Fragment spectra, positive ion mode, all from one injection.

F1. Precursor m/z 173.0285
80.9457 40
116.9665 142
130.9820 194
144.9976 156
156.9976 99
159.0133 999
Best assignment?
Probably not a sample metabolite as such: magnesium adduct ion, MgC4H6N4ONa+.

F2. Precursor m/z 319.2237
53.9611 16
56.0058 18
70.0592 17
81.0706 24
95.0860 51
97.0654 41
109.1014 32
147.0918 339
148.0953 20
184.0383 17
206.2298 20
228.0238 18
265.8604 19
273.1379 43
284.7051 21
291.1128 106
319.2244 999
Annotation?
By mass alone: 109.1014 C8H13+, 97.0654 C6H9O+, 95.0860 C7H11+, 81.0706 C6H9+.

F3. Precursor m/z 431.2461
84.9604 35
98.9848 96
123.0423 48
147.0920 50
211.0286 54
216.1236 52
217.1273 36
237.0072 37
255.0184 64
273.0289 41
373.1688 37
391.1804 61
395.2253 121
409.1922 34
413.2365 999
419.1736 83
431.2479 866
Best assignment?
Mass differences fit H2O to 413.2365. By mass alone: 147.0920 C9H11N2+.

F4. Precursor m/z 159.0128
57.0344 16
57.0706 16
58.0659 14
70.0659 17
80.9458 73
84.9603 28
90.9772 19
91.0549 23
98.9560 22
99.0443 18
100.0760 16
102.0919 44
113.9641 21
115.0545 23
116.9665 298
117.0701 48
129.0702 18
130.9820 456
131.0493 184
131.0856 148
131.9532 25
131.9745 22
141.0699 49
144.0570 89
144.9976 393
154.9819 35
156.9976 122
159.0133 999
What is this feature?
Reads as inorganic or metal-containing ion.

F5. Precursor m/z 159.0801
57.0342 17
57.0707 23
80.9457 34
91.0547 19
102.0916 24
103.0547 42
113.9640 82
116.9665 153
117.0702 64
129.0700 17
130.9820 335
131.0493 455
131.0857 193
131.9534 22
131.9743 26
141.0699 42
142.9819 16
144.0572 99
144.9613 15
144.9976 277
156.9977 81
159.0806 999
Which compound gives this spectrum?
Tentative composition C11H11O+.

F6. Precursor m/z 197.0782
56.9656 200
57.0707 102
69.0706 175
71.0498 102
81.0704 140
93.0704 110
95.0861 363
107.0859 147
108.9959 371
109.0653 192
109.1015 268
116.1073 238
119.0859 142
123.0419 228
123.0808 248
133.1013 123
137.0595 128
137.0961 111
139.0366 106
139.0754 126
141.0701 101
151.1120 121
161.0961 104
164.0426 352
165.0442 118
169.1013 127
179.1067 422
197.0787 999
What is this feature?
Tentative composition C8H14NaO4+. The call may need more than this one scan.

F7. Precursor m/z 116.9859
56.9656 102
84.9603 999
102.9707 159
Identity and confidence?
Reads as inorganic or metal-containing ion.

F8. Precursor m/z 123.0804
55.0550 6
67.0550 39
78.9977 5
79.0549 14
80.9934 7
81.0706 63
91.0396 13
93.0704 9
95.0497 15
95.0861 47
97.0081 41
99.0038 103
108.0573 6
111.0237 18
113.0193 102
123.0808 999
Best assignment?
Ion C8H11O+, likely [M+H]+ of C8H10O; structure open.

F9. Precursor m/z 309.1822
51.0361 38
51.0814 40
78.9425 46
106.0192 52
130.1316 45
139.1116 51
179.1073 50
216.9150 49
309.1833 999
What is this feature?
Composition C19H26NaO2+; not identified further. This ion alone may not settle the call.

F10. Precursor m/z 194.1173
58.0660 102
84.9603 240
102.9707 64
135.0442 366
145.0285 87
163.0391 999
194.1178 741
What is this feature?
Composition C11H16NO2+; not identified further. Much of the strong signal is not assigned to this ion.

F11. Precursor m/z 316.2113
62.0609 43 C2H8NO+
81.0705 71 C6H9+
84.0814 43 C5H10N+
85.0654 35
102.0918 992 C5H12NO+
115.0393 77 C5H7O3+
123.1171 233 C9H15+ loss of C7H15NO5
128.1071 36
159.0653 106 C7H11O4+ loss of C9H19NO
176.0919 115 C7H14NO4+ loss of C9H16O
216.1232 502 C10H18NO4+ loss of C6H12O
316.2120 999 C16H30NO5+ precursor
Best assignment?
Tentatively COC(=O)CCC(=O)OCCN1C(C)(C)CC(O)CC1(C)C (C16H29NO5, [M+H]+). Class: Fatty Acyls.
Candidates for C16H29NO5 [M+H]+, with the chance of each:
- COC(=O)CCC(=O)OCCN1C(C)(C)CC(O)CC1(C)C, p=62%
- C=C(CC(=O)OC)OOCCN1C(C)(C)CC(O)CC1(C)C, p=7%
- COC(=O)CCC(=O)OCCN1C(C)(C)CCC(O)C1(C)C, p=5%
- something else, p=26%

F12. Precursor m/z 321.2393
81.0705 169 C6H9+
93.0705 76 C7H9+
95.0861 139 C7H11+
105.0704 145 C8H9+
107.0859 105 C8H11+
109.1015 86 C8H13+
121.1013 66 C9H13+
131.0858 111 C10H11+ loss of C8H23NaO3
145.1010 171 C11H13+ loss of C7H21NaO3
147.0918 475
147.1171 64 C11H15+ loss of C7H19NaO3
149.1326 71 C11H17+ loss of C7H17NaO3
157.1016 91
159.1170 250 C12H15+ loss of C6H19NaO3
173.1328 167 C13H17+ loss of C5H17NaO3
185.1328 66
199.1486 77
203.1800 90 C15H23+ loss of C3H11NaO3
211.1483 132
213.1641 75
225.1639 118
239.1799 96
251.1793 99
265.1956 163
279.2103 157
289.1547 105
303.2296 411 C18H32NaO2+ loss of H2O
321.2399 999 C18H34NaO3+ precursor
Annotation?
Tentative composition C18H34NaO3+. The call may need more than this one scan.

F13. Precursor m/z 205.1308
84.9604 29
145.1011 29
149.0233 40
178.1203 680 C9H17NNaO+ loss of HCN
196.1310 22
205.1312 999 C10H18N2NaO+ precursor
Best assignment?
Tentative composition C10H18N2NaO+. The call may need more than this one scan.

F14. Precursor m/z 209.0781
57.0707 78 C4H9+ loss of C5H5NaO4
69.0706 53 C5H9+ loss of C4H5NaO4
81.0706 156 C6H9+ loss of C3H5NaO4
93.0705 119 C7H9+ loss of C2H5NaO4
95.0496 67 C6H7O+ loss of C3H7NaO3
95.0861 144 C7H11+ loss of C2H3NaO4
97.0653 54 C6H9O+ loss of C3H5NaO3
105.0704 44 C8H9+ loss of CH5NaO4
107.0859 155 C8H11+ loss of CH3NaO4
109.0652 50 C7H9O+ loss of C2H5NaO3
121.1015 71
123.0807 60 C8H11O+ loss of CH3NaO3
131.0857 48
135.0808 106 C9H11O+ loss of H3NaO3
149.0236 85
149.0962 169
149.1327 127
153.0910 64
163.0392 59
163.1115 74
163.1481 48
167.0852 44
173.1326 84
177.0183 108
180.1750 49
191.0678 54 C9H12NaO3+ loss of H2O
191.1432 85
209.0786 999 C9H14NaO4+ precursor
Best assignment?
Tentative composition C9H14NaO4+. The call may need more than this one scan.

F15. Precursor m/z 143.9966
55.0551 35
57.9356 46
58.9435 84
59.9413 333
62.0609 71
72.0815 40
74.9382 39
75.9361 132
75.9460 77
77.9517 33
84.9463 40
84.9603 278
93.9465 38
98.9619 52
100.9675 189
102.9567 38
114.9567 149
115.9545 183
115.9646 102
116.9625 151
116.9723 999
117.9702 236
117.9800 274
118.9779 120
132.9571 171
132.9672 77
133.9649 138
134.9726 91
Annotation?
Reads as inorganic or metal-containing ion.

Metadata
Mass spectrometer: Q Exactive
Preparation in this study: Chemical standards in plate wells, analysed by LC-MS/MS on a Q Exactive.
Method: Q Exactive, re-run after instrument repair
Run type: standard
Material: chemical standards (plate 2)
Data set: MSMS-Chooser - GNPS00002 CORRECT
